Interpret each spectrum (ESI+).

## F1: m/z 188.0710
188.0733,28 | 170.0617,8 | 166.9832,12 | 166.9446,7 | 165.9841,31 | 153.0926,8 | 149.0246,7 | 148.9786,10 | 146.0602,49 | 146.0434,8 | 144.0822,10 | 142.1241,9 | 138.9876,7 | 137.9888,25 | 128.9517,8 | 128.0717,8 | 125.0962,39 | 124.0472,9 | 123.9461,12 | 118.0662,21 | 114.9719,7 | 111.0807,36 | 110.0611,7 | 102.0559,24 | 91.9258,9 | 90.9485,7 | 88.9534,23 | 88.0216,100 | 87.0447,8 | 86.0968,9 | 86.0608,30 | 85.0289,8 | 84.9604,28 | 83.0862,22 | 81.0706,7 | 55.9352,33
The ion is C11H10NO2+. This scan alone may not settle the call. Some main peaks are unassigned, so the spectrum may be mixed. It comes off at 2.3 min.

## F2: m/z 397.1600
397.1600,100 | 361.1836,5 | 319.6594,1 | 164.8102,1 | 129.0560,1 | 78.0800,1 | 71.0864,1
Mass differences fit HCl to 361.1836. By mass alone: 71.0864 C5H11+. No confident formula. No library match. It comes off at 2.3 min.

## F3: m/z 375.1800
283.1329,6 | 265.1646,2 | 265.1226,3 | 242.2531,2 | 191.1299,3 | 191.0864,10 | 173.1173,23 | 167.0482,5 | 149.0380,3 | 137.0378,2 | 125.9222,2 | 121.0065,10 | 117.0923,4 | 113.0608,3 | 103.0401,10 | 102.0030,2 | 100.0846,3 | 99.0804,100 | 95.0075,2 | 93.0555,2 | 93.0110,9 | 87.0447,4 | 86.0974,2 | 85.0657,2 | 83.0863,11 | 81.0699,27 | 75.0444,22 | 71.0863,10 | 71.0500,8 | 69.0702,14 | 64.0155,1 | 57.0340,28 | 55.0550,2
Tentative composition C21H27O6+. This scan alone may not settle the call. (p = 0.78). It comes off at 2.3 min.
Ranked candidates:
13% COc1cc(CC(CO)C(CO)Cc2cc(OC)c(O)c(OC)c2)ccc1O as [M+H-H2O]+
3% COc1cc(CC2COCC2Cc2cc(OC)c(O)c(OC)c2)ccc1O as [M+H]+ (in silico)
84% other
Assigned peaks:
283.1329 = C18H19O3+
191.0864 = C15H11+
173.1173 = C9H17O3+
167.0482 = C12H7O+
99.0804 = C6H11O+
87.0447 = C4H7O2+
83.0863 = C6H11+
81.0699 = C6H9+
75.0444 = C3H7O2+
71.0863 = C5H11+
71.0500 = C4H7O+
69.0702 = C5H9+
57.0340 = C3H5O+

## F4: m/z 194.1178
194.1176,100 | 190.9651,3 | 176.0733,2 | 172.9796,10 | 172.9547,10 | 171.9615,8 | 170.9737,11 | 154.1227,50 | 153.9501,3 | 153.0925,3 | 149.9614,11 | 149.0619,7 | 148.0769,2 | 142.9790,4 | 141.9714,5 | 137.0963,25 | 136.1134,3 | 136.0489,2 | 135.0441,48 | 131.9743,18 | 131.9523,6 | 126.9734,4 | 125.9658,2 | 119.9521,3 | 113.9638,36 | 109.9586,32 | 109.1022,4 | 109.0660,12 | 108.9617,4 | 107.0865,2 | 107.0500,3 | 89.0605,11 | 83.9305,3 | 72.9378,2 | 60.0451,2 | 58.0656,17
Ion C11H16NO2+, likely [M+H]+ of C11H15NO2; structure open. It comes off at 2.3 min.

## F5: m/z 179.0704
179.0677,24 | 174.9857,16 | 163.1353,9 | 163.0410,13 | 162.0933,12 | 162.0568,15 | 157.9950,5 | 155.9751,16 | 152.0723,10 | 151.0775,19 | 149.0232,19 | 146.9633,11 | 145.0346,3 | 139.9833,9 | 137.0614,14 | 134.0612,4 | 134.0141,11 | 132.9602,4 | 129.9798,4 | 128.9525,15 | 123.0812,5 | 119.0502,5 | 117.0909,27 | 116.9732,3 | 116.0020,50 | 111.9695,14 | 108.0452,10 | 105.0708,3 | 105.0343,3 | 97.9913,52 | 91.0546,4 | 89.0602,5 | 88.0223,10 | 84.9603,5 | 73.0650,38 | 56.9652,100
Tentative composition C10H11O3+. This scan alone may not settle the call. Some main peaks are unassigned, so the spectrum may be mixed. It comes off at 2.3 min.

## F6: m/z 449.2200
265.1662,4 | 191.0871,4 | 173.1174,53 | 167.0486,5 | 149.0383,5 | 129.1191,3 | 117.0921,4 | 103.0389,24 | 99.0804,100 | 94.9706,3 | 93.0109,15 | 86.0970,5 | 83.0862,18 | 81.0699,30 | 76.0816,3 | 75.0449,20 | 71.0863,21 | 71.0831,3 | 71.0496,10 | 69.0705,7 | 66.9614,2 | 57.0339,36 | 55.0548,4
By mass alone: 173.1174 C9H17O3+, 103.0389 C4H7O3+, 83.0862 C6H11+, 81.0699 C6H9+, 75.0449 C3H7O2+, 71.0863 C5H11+, 71.0496 C4H7O+, 69.0705 C5H9+, 57.0339 C3H5O+. No confident formula. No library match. It comes off at 2.3 min.

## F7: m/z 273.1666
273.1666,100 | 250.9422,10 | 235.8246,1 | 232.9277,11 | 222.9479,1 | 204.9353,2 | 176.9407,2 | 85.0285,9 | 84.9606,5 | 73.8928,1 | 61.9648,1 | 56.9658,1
Reads as inorganic or metal-containing ion. (p = 0.80). It comes off at 2.4 min.

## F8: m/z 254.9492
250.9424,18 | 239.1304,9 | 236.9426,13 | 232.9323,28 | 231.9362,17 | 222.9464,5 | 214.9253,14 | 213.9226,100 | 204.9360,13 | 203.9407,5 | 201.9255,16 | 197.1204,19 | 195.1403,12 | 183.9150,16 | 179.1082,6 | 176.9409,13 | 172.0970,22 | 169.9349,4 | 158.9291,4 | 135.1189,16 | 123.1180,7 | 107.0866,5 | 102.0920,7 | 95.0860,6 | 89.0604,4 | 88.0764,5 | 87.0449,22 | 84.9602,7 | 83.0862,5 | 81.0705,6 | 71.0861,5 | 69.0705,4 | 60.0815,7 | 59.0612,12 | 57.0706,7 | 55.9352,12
Reads as inorganic or metal-containing ion. This scan alone may not settle the call. (p = 0.78). It comes off at 2.4 min.

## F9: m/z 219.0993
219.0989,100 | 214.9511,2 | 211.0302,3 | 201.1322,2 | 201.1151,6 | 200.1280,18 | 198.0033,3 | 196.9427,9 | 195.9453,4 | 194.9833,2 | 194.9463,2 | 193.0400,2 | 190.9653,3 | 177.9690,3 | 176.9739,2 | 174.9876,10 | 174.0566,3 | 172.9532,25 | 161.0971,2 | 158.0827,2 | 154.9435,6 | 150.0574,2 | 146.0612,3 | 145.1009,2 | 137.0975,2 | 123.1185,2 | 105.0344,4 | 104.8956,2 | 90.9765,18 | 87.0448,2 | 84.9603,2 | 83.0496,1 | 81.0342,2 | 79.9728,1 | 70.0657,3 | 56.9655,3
By mass alone: 145.1009 C11H13+, 87.0448 C4H7O2+, 83.0496 C5H7O+, 81.0342 C5H5O+, 70.0657 C4H8N+. No confident formula. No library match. It comes off at 2.4 min.

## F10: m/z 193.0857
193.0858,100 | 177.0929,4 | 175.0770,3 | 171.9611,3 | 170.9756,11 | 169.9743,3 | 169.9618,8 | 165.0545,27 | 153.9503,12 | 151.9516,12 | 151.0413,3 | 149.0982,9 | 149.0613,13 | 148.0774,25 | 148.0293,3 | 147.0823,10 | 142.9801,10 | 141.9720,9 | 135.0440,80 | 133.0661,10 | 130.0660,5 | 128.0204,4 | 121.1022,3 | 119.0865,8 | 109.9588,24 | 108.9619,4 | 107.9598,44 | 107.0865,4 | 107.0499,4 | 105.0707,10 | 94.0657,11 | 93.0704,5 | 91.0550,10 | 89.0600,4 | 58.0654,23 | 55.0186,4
The ion is C11H13O3+. Possibly formed in the source. It comes off at 2.4 min.

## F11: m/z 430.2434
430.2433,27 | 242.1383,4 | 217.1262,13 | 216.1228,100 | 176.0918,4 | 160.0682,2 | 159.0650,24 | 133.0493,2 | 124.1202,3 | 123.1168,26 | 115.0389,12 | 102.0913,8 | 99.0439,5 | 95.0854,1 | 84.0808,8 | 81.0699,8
[M+H]+ of C21H35NO8, probably COC(=O)CCC(=O)OCCN1C(C)(C)CC(OC(=O)CCC(=O)OC)CC1(C)C. (p = 0.78). It comes off at 2.4 min.
Ranked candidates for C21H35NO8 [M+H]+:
78% COC(=O)CCC(=O)OCCN1C(C)(C)CC(OC(=O)CCC(=O)OC)CC1(C)C
22% other
Assigned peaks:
430.2433 = C21H36NO8+ precursor
242.1383 = C12H20NO4+
216.1228 = C10H18NO4+
159.0650 = C7H11O4+ from *CCOC(=O)CCC(=O)OC
123.1168 = C9H15+
115.0389 = C5H7O3+ from *C(=O)CCC(=O)OC
102.0913 = C5H12NO+
99.0439 = C5H7O2+
84.0808 = C5H10N+ tetrahydropyridinium (piperidine type)
81.0699 = C6H9+

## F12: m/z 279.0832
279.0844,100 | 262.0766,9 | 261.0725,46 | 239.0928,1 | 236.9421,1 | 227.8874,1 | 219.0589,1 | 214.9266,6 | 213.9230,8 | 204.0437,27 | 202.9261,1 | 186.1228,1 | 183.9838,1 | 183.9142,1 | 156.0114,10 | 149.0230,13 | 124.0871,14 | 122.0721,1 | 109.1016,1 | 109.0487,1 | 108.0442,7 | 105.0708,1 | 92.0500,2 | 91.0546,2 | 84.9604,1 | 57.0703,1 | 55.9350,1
Tentative composition C12H16NaO6+. It comes off at 2.4 min.

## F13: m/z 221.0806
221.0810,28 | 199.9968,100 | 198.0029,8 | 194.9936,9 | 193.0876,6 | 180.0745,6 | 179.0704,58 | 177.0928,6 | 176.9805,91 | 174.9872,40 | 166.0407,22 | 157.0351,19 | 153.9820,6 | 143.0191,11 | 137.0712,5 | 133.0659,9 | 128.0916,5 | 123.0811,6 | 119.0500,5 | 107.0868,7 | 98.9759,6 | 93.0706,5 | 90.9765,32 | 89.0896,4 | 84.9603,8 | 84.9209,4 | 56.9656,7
The ion is C12H13O4+. This ion alone may not settle the call. Some main peaks are unassigned, so the spectrum may be mixed. It comes off at 2.4 min.

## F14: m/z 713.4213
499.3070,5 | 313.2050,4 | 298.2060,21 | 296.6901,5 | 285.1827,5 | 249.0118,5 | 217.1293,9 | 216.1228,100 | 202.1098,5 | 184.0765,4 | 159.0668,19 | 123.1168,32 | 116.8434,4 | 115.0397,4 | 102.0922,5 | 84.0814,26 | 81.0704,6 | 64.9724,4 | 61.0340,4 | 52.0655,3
Tentative composition C36H61N2O12+. (p = 0.67). It comes off at 2.5 min.
Assigned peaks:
216.1228 = C10H18NO4+
184.0765 = C12H10NO+
123.1168 = C9H15+
115.0397 = C5H7O3+
102.0922 = C5H12NO+
84.0814 = C5H10N+
81.0704 = C6H9+

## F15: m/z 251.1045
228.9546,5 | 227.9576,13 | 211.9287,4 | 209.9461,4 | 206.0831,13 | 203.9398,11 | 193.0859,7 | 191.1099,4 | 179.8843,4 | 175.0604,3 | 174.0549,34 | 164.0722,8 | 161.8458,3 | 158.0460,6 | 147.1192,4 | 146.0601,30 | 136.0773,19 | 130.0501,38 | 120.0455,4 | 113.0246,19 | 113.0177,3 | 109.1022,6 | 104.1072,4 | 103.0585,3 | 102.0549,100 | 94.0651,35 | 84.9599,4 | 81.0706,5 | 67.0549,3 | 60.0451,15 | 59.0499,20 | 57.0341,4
[M+H]+ of C12H14N2O4; a weak lead is methyl 4-(2-aminophenyl)-2-formamido-4-oxobutanoate, COC(=O)C(CC(=O)c1ccccc1N)NC=O or something close to it. (p = 0.51). It comes off at 2.5 min.
Ranked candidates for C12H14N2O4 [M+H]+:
34% methyl 4-(2-aminophenyl)-2-formamido-4-oxobutanoate, COC(=O)C(CC(=O)c1ccccc1N)NC=O
66% other
Assigned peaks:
193.0859 = C11H13O3+
174.0549 = C10H8NO2+
146.0601 = C9H8NO+
130.0501 = C5H8NO3+
109.1022 = C8H13+
102.0549 = C4H8NO2+
94.0651 = C6H8N+
81.0706 = C6H9+
60.0451 = C2H6NO+
59.0499 = C3H7O+

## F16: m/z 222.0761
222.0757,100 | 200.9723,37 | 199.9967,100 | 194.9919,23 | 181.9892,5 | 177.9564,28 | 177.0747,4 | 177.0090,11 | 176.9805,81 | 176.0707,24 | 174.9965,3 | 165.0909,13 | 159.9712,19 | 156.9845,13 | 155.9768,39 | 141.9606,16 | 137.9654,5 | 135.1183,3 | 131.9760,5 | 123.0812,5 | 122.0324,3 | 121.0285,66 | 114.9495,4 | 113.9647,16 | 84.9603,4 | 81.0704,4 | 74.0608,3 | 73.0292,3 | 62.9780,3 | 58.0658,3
Tentative composition C11H12NO4+. This ion alone may not settle the call. Some main peaks are unassigned, so the spectrum may be mixed. It comes off at 2.5 min.

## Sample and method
Source: Homo sapiens
Acquired on: Q Exactive
Preparation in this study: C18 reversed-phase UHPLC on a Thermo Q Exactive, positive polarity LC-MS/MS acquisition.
Method: C18 RP-UHPLC, positive mode, Q Exactive
Material: blood plasma
Title: ONR HumanStudy
